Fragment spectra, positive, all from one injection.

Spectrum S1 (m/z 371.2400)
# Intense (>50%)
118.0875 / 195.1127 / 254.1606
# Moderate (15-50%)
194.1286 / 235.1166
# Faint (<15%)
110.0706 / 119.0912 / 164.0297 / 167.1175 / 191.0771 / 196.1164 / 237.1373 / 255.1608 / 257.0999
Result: Low-mass fragments fit 118.0875 C5H12NO2+. Formula: undetermined. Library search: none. RT 0.3 min.

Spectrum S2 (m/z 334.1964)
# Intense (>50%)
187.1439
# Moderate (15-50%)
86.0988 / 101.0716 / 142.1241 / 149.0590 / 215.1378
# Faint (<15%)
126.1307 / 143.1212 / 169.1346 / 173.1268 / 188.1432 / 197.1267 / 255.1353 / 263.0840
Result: C14H28N3O6+; most likely C14H27N3O6 as [M+H]+. No structure assigned. This scan alone may not settle the call. RT 0.7 min.
Fragment ions: 255.1353 C12H19N2O4+; 215.1378 C10H19N2O3+; 188.1432 C13H18N+; 187.1439 C9H19N2O2+; 169.1346 C9H17N2O+; 142.1241 C8H16NO+; 101.0716 C4H9N2O+

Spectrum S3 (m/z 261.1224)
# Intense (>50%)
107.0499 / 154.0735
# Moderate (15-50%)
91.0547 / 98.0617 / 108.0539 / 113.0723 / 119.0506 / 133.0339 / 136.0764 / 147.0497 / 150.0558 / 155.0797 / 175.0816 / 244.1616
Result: Tentatively cyclo(tyrosyl-prolyl), O=C1NC(Cc2ccc(O)cc2)C(=O)N2CCCC12 or a related isomer (C14H16N2O3, [M+H]+). RT 1.1 min.
Ranked candidates for C14H16N2O3 [M+H]+: cyclo(tyrosyl-prolyl), O=C1NC(Cc2ccc(O)cc2)C(=O)N2CCCC12 0.57; other 0.43
Fragment ions: 150.0558 C8H8NO2+; 136.0764 C8H10NO+; 119.0506 C8H7O+; 113.0723 C5H9N2O+; 107.0499 C7H7O+; 98.0617 C5H8NO+; 91.0547 C7H7+

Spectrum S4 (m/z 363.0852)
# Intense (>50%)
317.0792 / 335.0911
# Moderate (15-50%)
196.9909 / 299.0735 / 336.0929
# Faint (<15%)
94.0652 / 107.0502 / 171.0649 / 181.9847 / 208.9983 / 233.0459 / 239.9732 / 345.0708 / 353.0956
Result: Best ion formula, uncertain: C21H15O6+. RT 1.5 min.
Fragment ions: 335.0911 C20H15O5+; 317.0792 C20H13O4+; 299.0735 C20H11O3+; 233.0459 C12H9O5+; 107.0502 C7H7O+

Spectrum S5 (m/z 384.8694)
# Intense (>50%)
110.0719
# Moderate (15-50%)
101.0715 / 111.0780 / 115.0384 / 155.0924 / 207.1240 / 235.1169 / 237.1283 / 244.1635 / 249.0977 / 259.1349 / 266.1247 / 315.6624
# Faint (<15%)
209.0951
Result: Low-mass fragments fit 101.0715 C4H9N2O+. Formula: undetermined. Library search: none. RT 3.1 min.

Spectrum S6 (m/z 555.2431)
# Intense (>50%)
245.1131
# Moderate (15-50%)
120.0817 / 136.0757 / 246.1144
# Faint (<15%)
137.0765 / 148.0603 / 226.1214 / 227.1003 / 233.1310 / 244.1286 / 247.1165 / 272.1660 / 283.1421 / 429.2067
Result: Best ion formula, uncertain: C28H35N4O8+. RT 3.6 min.
Ranked candidates for C28H34N4O8 [M+H]+: NC(Cc1ccccc1)C(=O)NC(Cc1ccc(O)cc1)C(=O)N1CCCC1C(=O)NC(CCC(=O)O)C(=O)O (in silico) 0.05; NC(Cc1ccc(O)cc1)C(=O)NC(Cc1ccccc1)C(=O)N1CCCC1C(=O)NC(CCC(=O)O)C(=O)O (in silico) 0.05; other 0.90
Fragment ions: 272.1660 C17H22NO2+; 245.1131 C10H17N2O5+; 244.1286 C10H18N3O4+; 227.1003 C5H15N4O6+; 148.0603 C5H10NO4+; 136.0757 C8H10NO+; 120.0817 C8H10N+

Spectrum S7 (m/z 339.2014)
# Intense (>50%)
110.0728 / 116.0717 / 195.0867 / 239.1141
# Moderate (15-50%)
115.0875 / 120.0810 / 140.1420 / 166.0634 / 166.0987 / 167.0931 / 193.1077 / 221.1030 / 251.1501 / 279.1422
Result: Low-mass fragments fit 140.1420 C9H18N+, 116.0717 C5H10NO2+, 115.0875 C5H11N2O+. Formula: undetermined. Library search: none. RT 4.4 min.

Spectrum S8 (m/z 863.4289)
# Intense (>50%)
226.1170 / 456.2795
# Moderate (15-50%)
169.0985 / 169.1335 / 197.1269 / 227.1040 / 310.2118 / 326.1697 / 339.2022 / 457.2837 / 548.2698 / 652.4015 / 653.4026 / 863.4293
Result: Formula: undetermined. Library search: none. RT 5.0 min.

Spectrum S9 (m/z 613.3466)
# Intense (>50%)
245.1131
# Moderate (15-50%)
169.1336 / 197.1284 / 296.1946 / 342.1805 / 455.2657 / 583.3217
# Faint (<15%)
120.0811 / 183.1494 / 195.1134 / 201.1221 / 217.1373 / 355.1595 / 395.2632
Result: Best ion formula, uncertain: C29H49N4O10+. RT 5.3 min.
Fragment ions: 245.1131 C10H17N2O5+; 201.1221 C9H17N2O3+; 197.1284 C10H17N2O2+; 195.1134 C10H15N2O2+; 183.1494 C10H19N2O+; 169.1336 C9H17N2O+; 120.0811 C8H10N+

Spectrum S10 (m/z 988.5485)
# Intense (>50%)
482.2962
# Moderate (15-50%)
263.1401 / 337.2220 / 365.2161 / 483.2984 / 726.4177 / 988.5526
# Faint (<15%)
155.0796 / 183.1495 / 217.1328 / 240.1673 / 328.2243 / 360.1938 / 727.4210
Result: Best ion formula, uncertain: C51H72N9O11+. The selected precursor is its M+2 isotope peak. RT 5.3 min.

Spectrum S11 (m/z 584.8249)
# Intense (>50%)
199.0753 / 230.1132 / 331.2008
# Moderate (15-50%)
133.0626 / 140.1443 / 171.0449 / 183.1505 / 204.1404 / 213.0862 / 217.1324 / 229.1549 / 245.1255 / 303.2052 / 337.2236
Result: Low-mass fragments fit 140.1443 C9H18N+. Formula: undetermined. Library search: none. RT 5.8 min.

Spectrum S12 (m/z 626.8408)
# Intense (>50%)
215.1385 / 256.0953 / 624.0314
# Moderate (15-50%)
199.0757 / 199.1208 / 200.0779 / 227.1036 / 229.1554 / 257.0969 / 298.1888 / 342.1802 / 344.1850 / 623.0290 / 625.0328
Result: Formula: undetermined. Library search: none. RT 5.9 min.

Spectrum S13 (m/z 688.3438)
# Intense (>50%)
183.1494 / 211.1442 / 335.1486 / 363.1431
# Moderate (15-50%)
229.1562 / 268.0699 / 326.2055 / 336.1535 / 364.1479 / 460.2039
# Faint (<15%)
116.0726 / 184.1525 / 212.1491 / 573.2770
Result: Low-mass fragments fit 116.0726 C5H10NO2+. Formula: undetermined. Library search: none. RT 6.8 min.

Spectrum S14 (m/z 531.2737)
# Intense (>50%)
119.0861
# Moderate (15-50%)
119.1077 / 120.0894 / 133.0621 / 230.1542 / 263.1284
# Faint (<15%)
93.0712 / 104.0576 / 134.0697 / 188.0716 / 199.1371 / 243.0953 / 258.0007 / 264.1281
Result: Low-mass fragments fit 119.1077 C6H15O2+, 93.0712 C7H9+. Formula: undetermined. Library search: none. RT 8.4 min.

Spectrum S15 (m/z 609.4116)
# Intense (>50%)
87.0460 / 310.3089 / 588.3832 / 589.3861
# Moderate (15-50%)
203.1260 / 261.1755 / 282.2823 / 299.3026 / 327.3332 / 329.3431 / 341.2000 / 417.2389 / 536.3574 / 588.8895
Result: Low-mass fragments fit 87.0460 C4H7O2+. Formula: undetermined. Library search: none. RT 8.8 min.

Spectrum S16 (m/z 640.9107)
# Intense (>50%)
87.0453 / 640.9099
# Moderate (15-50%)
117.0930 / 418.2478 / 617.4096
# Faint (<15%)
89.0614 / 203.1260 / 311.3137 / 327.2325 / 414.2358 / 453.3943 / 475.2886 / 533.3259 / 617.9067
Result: Low-mass fragments fit 117.0930 C6H13O2+, 89.0614 C4H9O2+, 87.0453 C4H7O2+. Commonly read as 89.0614 (polyethylene glycol unit), though other structures fit. Formula: undetermined. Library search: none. RT 8.9 min.

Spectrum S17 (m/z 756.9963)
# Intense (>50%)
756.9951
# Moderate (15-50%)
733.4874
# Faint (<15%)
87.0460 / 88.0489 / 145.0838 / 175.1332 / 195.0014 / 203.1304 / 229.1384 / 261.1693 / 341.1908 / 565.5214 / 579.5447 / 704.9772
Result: Low-mass fragments fit 87.0460 C4H7O2+. Formula: undetermined. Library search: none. RT 9.3 min.

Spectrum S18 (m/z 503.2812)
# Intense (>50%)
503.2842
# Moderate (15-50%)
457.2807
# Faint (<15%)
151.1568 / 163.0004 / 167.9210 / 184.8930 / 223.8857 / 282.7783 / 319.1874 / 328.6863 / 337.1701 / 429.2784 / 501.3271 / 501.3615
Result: Losses from the precursor: CH2O2 to 457.2807, C2H2O3 to 429.2784. Formula: undetermined. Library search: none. RT 9.6 min.

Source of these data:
Mass spectrometer: maxis
Preparation in this study: Untargeted reversed-phase C18 HRLC-MS/MS on a Bruker maxis instrument.
Medium: CA-MHB
Run type: medium control
Title: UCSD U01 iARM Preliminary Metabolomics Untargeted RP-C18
Tags: UCSD U01
